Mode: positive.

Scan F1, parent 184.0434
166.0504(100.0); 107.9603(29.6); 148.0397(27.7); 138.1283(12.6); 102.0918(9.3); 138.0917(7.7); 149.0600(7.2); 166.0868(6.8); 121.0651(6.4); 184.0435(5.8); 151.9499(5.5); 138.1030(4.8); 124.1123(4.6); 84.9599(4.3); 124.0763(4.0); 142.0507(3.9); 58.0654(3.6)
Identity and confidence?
Small ions: 121.0651 C8H9O+. Retention 445 s.

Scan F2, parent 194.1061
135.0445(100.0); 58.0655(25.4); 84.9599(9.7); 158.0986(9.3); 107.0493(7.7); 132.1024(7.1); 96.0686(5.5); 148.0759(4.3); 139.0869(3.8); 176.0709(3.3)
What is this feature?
Small ions: 58.0655 C3H8N+. Retention 439 s.

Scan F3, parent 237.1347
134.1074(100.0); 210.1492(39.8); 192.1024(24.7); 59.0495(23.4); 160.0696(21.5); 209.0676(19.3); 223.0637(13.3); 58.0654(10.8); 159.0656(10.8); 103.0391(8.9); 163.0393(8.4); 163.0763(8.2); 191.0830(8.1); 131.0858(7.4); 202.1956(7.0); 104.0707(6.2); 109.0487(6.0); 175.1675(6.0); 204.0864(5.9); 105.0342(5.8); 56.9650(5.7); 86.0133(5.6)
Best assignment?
Ion formula C10H21O6+; adduct and structure open. This scan alone may not settle the call. Some main peaks are unassigned, so the spectrum may be mixed. Retention 433 s.

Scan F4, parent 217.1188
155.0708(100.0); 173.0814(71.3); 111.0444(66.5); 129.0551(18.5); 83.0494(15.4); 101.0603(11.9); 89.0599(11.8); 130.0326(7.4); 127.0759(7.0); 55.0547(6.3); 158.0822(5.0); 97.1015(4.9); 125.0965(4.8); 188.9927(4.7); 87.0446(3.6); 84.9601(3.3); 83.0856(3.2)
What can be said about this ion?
Small ions: 173.0814 C8H13O4+, 155.0708 C8H11O3+, 129.0551 C6H9O3+, 127.0759 C7H11O2+, 111.0444 C6H7O2+, 101.0603 C5H9O2+, 89.0599 C4H9O2+, 83.0494 C5H7O+, 55.0547 C4H7+. Retention 428 s.

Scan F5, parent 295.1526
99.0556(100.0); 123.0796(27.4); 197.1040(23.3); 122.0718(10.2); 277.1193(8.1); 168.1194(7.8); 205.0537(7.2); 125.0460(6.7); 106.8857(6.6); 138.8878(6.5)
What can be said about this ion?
Small ions: 122.0718 C6H8N3+, 99.0556 C4H7N2O+. Retention 444 s.

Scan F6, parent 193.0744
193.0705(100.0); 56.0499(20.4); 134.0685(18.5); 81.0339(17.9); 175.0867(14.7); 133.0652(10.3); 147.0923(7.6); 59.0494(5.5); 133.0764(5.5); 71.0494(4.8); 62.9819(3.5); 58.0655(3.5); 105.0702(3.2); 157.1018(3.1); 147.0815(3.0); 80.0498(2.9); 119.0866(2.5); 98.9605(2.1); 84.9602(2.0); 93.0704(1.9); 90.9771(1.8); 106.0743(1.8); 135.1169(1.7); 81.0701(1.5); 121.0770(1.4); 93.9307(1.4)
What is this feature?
Small ions: 81.0701 C6H9+, 71.0494 C4H7O+, 59.0494 C3H7O+, 58.0655 C3H8N+, 56.0499 C3H6N+. Retention 434 s.

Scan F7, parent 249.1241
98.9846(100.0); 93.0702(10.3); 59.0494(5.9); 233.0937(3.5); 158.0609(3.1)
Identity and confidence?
Small ions: 93.0702 C7H9+, 59.0494 C3H7O+. Retention 420 s.

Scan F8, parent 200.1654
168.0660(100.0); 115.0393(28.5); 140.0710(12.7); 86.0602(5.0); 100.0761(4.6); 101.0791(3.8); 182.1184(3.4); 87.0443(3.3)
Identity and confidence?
Best ion formula, uncertain: C11H22NO2+. This scan alone may not settle the call. Some main peaks are unassigned, so the spectrum may be mixed. Retention 436 s.

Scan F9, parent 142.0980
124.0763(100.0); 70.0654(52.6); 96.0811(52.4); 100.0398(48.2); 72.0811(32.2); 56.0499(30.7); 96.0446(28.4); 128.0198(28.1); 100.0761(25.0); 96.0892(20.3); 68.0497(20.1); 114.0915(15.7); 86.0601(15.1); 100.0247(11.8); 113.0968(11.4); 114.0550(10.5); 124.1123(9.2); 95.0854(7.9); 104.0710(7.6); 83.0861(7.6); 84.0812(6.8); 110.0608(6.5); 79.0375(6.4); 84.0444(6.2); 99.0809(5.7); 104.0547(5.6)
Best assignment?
Best ion formula, uncertain: C6H12N3O+. May be an in-source fragment. Retention 421 s.

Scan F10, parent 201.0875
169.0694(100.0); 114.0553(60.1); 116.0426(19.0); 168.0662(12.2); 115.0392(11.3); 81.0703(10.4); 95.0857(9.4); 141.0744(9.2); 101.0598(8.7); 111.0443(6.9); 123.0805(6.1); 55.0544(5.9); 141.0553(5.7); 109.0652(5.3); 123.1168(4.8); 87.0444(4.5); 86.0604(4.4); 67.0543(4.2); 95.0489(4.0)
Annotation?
Ion formula C8H13N2O4+; adduct and structure open. This scan alone may not settle the call. Retention 437 s.

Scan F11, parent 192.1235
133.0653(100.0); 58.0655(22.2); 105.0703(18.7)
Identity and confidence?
Best ion formula, uncertain: C8H18NO4+. The call may need more than this one scan. Retention 435 s.

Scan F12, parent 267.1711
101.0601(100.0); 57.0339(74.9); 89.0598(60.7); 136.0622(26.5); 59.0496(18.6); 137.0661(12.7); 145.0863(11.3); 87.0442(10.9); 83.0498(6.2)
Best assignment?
Small ions: 145.0863 C7H13O3+, 101.0601 C5H9O2+, 89.0598 C4H9O2+, 87.0442 C4H7O2+, 83.0498 C5H7O+, 59.0496 C3H7O+, 57.0339 C3H5O+. Often a marker: 89.0598 (polyethylene glycol unit); isomers are possible. Retention 442 s.

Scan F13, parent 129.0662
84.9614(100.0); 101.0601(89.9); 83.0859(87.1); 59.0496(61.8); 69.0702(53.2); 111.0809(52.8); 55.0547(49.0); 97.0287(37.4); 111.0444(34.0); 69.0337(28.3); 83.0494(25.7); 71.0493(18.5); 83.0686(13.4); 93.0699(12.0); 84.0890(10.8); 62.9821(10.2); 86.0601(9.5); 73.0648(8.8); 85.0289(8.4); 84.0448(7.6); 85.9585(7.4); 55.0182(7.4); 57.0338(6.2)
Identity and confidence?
Ion formula C5H9N2O2+; adduct and structure open. Retention 444 s.

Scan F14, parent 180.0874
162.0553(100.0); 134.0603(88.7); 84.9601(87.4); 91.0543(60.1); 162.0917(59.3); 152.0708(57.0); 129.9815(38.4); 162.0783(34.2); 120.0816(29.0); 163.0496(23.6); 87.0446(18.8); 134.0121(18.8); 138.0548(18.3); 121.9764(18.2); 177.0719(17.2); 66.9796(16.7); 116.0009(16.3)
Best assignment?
Small ions: 162.0783 C7H8N5+, 87.0446 C4H7O2+. Retention 434 s.

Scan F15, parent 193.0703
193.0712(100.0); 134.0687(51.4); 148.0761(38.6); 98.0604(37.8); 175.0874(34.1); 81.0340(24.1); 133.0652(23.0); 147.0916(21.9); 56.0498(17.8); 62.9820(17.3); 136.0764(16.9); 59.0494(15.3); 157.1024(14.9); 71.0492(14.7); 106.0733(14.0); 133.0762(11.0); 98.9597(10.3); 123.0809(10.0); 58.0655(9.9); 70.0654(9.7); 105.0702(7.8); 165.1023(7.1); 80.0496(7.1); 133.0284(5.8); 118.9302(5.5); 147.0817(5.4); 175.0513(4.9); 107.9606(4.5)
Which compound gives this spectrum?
Small ions: 123.0809 C8H11O+, 105.0702 C8H9+, 98.0604 C5H8NO+, 81.0340 C5H5O+, 80.0496 C5H6N+, 71.0492 C4H7O+, 70.0654 C4H8N+, 59.0494 C3H7O+, 58.0655 C3H8N+, 56.0498 C3H6N+. Often a marker: 70.0654 (proline immonium); isomers are possible. Retention 437 s.

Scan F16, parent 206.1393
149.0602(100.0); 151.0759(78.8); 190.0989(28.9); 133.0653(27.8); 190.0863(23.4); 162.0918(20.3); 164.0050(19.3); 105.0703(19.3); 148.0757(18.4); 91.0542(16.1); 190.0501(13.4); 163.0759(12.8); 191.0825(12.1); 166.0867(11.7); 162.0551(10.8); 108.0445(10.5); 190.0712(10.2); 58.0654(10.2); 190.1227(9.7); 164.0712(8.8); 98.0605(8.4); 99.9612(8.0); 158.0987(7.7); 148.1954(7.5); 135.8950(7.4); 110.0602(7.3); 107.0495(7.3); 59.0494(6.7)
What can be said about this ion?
Small ions: 59.0494 C3H7O+, 58.0654 C3H8N+. Retention 440 s.

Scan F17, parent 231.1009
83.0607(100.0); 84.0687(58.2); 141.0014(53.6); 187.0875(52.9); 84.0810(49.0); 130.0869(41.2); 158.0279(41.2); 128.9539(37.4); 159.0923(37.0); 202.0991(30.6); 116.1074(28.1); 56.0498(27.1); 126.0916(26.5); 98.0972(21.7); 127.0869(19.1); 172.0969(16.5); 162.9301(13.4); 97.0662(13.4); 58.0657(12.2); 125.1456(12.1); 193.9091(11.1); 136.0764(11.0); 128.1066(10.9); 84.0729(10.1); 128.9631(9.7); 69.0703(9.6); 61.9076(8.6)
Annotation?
Small ions: 159.0923 C10H11N2+, 136.0764 C8H10NO+, 127.0869 C6H11N2O+, 126.0916 C7H12NO+, 116.1074 C6H14NO+, 84.0810 C5H10N+, 83.0607 C4H7N2+, 69.0703 C5H9+, 58.0657 C3H8N+, 56.0498 C3H6N+. Often a marker: 159.0923 (tryptophan immonium), 84.0810 (lysine or pipecolate immonium); isomers are possible. Retention 449 s.

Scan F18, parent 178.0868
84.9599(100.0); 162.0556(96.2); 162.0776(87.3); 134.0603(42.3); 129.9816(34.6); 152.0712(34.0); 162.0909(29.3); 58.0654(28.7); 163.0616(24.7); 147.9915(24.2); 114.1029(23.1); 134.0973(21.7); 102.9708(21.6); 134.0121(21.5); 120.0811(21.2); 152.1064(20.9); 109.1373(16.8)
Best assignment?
Best ion formula, uncertain: C10H12NO2+. The call may need more than this one scan. Some main peaks are unassigned, so the spectrum may be mixed. Retention 441 s.

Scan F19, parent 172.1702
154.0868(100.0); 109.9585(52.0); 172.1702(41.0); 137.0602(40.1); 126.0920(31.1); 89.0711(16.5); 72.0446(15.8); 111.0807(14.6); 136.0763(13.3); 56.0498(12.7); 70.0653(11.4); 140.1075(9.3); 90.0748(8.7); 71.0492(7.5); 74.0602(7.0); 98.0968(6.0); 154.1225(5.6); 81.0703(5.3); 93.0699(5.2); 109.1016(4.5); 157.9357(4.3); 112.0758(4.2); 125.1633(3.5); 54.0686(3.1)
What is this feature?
Ion C10H22NO+, likely [M+H]+ of C10H21NO; structure open. Some main peaks are unassigned, so the spectrum may be mixed. Retention 426 s.

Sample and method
MS platform: Q Exactive
Preparation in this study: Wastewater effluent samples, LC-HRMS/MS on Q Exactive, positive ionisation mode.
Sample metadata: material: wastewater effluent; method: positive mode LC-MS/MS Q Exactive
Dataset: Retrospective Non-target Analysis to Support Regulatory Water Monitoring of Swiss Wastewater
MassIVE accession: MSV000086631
